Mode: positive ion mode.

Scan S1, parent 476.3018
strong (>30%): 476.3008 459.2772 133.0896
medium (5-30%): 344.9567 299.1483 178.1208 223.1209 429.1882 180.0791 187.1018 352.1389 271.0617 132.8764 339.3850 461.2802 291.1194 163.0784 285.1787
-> Best ion formula, uncertain: C27H42NO6+. Much of the strong signal is not assigned to this ion. Retention 164 s.

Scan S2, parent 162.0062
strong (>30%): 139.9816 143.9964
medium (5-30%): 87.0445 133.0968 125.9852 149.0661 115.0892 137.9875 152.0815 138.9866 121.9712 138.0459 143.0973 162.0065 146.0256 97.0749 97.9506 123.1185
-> Precursor loses H2O to 143.9964, 2 H2O to 125.9852. Fragments with one fitting formula: 87.0445 C4H7O2+. No formula scored well. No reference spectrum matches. Retention 140 s.

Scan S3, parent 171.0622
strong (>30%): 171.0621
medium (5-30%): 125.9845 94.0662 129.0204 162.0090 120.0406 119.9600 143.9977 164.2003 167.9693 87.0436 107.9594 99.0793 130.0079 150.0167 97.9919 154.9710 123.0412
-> Fragments with one fitting formula: 87.0436 C4H7O2+. No formula scored well. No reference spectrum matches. Retention 112 s.

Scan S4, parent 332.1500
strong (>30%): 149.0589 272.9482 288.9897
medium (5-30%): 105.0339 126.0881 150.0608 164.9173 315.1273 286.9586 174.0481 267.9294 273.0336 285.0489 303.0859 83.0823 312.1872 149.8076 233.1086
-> Best ion formula, uncertain: C18H22NO5+. Much of the strong signal is not assigned to this ion. Retention 74 s.

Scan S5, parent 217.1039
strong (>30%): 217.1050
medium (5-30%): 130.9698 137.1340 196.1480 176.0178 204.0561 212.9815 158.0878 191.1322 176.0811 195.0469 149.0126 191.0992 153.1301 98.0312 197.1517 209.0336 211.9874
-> No formula scored well. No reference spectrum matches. Retention 181 s.

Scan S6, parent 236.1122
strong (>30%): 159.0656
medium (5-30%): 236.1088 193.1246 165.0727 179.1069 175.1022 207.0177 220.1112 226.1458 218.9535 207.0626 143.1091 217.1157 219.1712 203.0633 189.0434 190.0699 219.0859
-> Best ion formula, uncertain: C9H18NO6+. This scan alone may not settle the call. Much of the strong signal is not assigned to this ion. Retention 180 s.

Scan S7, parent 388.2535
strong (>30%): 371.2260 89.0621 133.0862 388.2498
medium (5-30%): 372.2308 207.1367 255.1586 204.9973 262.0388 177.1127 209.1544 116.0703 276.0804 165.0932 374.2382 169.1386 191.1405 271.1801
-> Composition C16H38NO9+; not identified further. This scan alone may not settle the call. Retention 156 s.

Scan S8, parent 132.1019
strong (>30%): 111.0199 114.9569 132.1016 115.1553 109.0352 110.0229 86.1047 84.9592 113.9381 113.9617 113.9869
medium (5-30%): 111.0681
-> Best ion formula, uncertain: C6H14NO2+. Much of the strong signal is not assigned to this ion. Retention 68 s.

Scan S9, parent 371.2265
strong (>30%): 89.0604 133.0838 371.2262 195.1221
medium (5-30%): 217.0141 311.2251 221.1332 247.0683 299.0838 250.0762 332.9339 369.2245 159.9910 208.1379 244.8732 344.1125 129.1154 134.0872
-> Composition C16H35O9+; not identified further. This scan alone may not settle the call. Much of the strong signal is not assigned to this ion. Retention 155 s.

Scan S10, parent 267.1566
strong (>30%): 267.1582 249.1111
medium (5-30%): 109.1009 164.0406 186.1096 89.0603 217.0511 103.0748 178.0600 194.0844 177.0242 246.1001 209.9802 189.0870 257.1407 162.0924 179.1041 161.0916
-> Fragments with one fitting formula: 161.0916 C6H13N2O3+, 89.0603 C4H9O2+. No formula scored well. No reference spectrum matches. Retention 165 s.

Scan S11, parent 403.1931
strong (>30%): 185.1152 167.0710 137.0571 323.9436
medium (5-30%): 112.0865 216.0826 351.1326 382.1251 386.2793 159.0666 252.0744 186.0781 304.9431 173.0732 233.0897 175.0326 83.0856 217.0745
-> Fragments with one fitting formula: 83.0856 C6H11+. No formula scored well. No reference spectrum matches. Retention 187 s.

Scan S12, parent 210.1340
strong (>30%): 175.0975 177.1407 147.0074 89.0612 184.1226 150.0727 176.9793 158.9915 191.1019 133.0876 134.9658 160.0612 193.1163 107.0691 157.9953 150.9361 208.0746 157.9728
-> Precursor loses H2O + NH3 to 175.0975. Fragments with one fitting formula: 89.0612 C4H9O2+. No formula scored well. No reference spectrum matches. Retention 116 s.

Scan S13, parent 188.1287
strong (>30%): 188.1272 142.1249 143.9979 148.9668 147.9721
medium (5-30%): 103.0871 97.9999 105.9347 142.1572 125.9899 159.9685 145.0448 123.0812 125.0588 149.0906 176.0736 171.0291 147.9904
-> Likely formula C9H17NO3 ([M+H]+, ion C9H18NO3+). Much of the strong signal is not assigned to this ion. Retention 126 s.

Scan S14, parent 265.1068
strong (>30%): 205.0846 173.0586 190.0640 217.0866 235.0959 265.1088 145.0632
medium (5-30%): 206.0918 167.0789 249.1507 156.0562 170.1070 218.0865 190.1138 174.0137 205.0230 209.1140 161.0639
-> Best ion formula, uncertain: C14H17O5+. The call may need more than this one scan. Much of the strong signal is not assigned to this ion. Retention 191 s.

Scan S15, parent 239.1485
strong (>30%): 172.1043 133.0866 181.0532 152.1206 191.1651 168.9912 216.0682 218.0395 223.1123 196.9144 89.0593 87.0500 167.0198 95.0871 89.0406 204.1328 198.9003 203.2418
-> Fragments with one fitting formula: 95.0871 C7H11+, 89.0593 C4H9O2+. No formula scored well. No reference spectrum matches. Retention 131 s.

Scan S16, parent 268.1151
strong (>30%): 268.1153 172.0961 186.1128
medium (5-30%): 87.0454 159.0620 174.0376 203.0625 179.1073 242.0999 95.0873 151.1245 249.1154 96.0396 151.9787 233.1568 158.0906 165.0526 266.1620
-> Best ion formula, uncertain: C11H19NNaO5+. This ion alone may not settle the call. Retention 182 s.

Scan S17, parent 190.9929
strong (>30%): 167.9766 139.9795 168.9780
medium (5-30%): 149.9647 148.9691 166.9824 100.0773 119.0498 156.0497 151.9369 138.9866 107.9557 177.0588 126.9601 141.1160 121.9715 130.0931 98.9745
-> No formula scored well. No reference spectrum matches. Retention 174 s.

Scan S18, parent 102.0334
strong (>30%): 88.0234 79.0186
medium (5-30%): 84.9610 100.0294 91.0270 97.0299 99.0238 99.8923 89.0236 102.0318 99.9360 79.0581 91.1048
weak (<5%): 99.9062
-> Fragments with one fitting formula: 89.0236 C3H5O3+. No formula scored well. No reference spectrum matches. Retention 166 s.

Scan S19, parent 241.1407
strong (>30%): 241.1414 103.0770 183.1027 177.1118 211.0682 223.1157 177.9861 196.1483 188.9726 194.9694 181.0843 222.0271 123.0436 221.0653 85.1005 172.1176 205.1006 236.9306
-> Fragments with one fitting formula: 103.0770 C5H11O2+, 85.1005 C6H13+. No formula scored well. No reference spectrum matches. Retention 151 s.

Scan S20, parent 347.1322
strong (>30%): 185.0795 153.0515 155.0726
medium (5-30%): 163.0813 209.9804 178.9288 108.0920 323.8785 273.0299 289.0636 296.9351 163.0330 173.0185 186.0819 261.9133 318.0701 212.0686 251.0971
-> Best ion formula, uncertain: C15H23O9+. This scan alone may not settle the call. Much of the strong signal is not assigned to this ion. Retention 132 s.

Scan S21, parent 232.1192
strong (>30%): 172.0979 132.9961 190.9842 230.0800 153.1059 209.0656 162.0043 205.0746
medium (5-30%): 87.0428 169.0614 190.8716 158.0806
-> Best ion formula, uncertain: C10H18NO5+. Much of the strong signal is not assigned to this ion. Retention 82 s.

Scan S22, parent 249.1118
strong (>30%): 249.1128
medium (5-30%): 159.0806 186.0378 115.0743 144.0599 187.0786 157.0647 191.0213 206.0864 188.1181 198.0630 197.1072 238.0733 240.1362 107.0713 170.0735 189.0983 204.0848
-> Best ion formula, uncertain: C14H17O4+. This scan alone may not settle the call. Much of the strong signal is not assigned to this ion. Retention 171 s.

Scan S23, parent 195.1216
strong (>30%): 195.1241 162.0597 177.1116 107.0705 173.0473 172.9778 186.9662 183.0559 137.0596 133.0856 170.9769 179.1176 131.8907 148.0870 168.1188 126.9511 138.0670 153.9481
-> Precursor loses H2O to 177.1116. Fragments with one fitting formula: 107.0705 C4H11O3+. No formula scored well. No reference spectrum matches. Retention 139 s.

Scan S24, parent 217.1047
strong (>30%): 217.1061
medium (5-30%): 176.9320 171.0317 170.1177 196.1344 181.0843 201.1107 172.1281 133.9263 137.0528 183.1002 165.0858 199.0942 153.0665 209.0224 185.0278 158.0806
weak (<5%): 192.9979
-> Precursor loses H2O to 199.0942, 2 H2O to 181.0843. No formula scored well. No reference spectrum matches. Retention 125 s.

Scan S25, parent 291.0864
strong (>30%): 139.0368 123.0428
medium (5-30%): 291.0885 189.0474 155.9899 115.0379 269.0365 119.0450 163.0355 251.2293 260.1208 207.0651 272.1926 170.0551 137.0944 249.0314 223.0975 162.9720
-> Best ion formula, uncertain: C15H15O6+. Much of the strong signal is not assigned to this ion. Retention 128 s.

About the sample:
Organism: Homo sapiens
MS platform: maXis
Preparation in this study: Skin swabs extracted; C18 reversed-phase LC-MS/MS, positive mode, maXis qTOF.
Run details: method: C18 reversed-phase, positive mode, maXis; material: skin swab
Study: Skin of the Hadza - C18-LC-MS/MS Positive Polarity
